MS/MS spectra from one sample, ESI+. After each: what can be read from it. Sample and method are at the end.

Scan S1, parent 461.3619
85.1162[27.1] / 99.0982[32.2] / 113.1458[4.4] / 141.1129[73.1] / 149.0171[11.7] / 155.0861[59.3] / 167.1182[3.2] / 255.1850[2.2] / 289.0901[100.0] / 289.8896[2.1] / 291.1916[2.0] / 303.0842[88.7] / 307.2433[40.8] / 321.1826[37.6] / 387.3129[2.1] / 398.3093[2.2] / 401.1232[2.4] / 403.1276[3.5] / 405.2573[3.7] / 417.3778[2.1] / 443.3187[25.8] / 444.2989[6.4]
Composition C29H49O4+; not identified further. A better scan would help confirm this. Much of the strong signal is not assigned to this ion. Retention 63.9 min.

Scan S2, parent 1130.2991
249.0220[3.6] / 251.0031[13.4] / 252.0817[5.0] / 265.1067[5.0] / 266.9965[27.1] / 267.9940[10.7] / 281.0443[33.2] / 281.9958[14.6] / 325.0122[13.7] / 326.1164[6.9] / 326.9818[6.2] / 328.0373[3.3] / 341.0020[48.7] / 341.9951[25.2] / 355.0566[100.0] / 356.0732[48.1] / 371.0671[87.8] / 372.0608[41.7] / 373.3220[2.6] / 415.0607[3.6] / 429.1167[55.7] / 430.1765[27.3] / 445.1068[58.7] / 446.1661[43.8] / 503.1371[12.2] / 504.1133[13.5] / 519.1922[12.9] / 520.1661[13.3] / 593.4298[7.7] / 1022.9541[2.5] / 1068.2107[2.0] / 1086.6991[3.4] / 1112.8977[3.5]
Reads as siloxane background ion. A better scan would help confirm this. Estimated probability 0.93. Retention 63.9 min.

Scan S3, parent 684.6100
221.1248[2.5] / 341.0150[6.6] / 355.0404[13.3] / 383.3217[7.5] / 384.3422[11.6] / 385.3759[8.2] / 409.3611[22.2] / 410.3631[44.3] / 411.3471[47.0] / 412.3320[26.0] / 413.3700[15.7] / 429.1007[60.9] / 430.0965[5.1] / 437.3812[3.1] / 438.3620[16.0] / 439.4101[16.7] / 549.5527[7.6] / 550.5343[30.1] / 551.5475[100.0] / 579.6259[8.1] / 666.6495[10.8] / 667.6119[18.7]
Composition C41H82NO6+; not identified further. A better scan would help confirm this. Retention 64.0 min.

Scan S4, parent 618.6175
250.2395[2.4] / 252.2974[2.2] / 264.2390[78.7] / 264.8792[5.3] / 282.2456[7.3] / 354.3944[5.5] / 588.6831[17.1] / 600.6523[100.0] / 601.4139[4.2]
Composition C41H80NO2+; not identified further. A better scan would help confirm this. Much of the strong signal is not assigned to this ion. Retention 64.1 min.

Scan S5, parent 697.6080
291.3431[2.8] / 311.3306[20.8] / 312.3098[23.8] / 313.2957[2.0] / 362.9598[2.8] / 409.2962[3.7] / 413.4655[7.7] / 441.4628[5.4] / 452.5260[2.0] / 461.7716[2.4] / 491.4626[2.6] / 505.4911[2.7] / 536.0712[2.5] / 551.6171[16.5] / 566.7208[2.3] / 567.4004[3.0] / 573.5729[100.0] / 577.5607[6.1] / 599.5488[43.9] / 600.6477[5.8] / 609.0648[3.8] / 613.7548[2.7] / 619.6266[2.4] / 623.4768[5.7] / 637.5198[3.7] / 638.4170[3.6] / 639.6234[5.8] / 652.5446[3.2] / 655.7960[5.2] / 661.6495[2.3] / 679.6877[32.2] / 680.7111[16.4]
Reads as inorganic or metal-containing ion. Estimated probability 0.65. Retention 64.1 min.

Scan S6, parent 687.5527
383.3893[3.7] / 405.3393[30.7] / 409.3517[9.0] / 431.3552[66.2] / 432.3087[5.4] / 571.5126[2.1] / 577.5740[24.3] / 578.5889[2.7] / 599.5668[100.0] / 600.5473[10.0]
Composition C41H76NaO6+; not identified further. A better scan would help confirm this. Retention 64.2 min.

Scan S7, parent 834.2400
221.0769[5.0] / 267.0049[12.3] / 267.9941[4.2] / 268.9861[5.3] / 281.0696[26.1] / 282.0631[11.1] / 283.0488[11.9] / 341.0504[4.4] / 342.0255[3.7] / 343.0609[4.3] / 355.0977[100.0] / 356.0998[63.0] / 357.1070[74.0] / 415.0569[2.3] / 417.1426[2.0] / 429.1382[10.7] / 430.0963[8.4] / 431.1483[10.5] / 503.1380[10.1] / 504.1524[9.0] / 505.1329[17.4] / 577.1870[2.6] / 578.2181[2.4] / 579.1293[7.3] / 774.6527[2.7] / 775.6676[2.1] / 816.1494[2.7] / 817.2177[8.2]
Reads as siloxane background ion. A better scan would help confirm this. Estimated probability 0.93. Retention 64.4 min.

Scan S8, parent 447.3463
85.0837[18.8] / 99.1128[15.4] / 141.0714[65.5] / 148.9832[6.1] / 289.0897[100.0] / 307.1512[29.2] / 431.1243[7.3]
Best ion formula, uncertain: C28H47O4+. A better scan would help confirm this. Much of the strong signal is not assigned to this ion. Retention 64.4 min.

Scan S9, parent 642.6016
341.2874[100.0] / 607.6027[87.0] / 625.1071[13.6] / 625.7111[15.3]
Likely formula C39H76O5 ([M+NH4]+, ion C39H80NO5+). Much of the strong signal is not assigned to this ion. Retention 64.4 min.

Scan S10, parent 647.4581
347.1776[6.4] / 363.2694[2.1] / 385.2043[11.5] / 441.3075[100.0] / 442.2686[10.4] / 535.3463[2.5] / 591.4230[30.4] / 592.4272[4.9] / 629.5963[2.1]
Best ion formula, uncertain: C42H64O3P+. A better scan would help confirm this. Retention 64.6 min.

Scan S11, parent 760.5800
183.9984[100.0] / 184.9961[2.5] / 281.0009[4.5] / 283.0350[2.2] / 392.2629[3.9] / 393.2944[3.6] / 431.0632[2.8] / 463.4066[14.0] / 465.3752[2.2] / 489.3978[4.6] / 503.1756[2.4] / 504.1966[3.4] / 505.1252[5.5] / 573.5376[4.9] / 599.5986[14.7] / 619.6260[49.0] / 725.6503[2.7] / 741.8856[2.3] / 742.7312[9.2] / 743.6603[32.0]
Best ion formula, uncertain: C42H83NO8P+. A better scan would help confirm this. Retention 64.8 min.

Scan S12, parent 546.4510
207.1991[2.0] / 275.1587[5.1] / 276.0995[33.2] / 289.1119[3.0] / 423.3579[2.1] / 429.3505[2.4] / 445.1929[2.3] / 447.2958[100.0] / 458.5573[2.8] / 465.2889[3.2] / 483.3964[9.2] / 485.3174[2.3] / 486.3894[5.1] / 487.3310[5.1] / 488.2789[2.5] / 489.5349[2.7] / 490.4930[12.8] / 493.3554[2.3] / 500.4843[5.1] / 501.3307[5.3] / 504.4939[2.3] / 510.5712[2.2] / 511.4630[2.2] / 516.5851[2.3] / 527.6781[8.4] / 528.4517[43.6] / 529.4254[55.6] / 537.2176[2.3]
Best ion formula, uncertain: C34H60NO4+. Retention 64.8 min.

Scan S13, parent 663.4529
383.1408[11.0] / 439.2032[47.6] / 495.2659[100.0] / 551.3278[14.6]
Likely Tris(2,4-di-tert-butylphenyl)phosphate, CC(C)(C)c1ccc(OP(=O)(Oc2ccc(C(C)(C)C)cc2C(C)(C)C)Oc2ccc(C(C)(C)C)cc2C(C)(C)C)c(C(C)(C)C)c1 or a close isomer (C42H63O4P, [M+H]+). Class: Organic phosphoric acids and derivatives. Estimated probability 0.83. Retention 64.8 min.
Candidates for C42H63O4P [M+H]+, with the chance of each: Tris(2,4-di-tert-butylphenyl)phosphate, CC(C)(C)c1ccc(OP(=O)(Oc2ccc(C(C)(C)C)cc2C(C)(C)C)Oc2ccc(C(C)(C)C)cc2C(C)(C)C)c(C(C)(C)C)c1, p=43%; tris(3,5-ditert-butylphenyl) phosphate, CC(C)(C)c1cc(OP(=O)(Oc2cc(C(C)(C)C)cc(C(C)(C)C)c2)Oc2cc(C(C)(C)C)cc(C(C)(C)C)c2)cc(C(C)(C)C)c1, p=3%; not listed, p=54%
Assigned peaks: 383.1408: C22H24O4P+; 439.2032: C26H32O4P+; 495.2659: C30H40O4P+; 551.3278: C34H48O4P+

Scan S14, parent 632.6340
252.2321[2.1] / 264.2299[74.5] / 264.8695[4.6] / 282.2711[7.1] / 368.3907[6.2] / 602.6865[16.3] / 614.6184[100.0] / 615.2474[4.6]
Composition C42H82NO2+; not identified further. A better scan would help confirm this. Retention 64.9 min.

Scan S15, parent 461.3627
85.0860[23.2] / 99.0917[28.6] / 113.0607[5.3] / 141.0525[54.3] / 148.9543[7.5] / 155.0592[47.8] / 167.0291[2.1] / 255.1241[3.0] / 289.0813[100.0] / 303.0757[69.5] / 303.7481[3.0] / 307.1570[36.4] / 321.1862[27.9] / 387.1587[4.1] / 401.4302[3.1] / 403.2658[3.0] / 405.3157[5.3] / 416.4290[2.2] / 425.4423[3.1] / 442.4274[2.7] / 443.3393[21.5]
Composition C29H49O4+; not identified further. A better scan would help confirm this. Much of the strong signal is not assigned to this ion. Retention 64.9 min.

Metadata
Species: Mus musculus
Acquired on: LTQ Orbitrap Velos
Material: lung
Time: 1 days
Method: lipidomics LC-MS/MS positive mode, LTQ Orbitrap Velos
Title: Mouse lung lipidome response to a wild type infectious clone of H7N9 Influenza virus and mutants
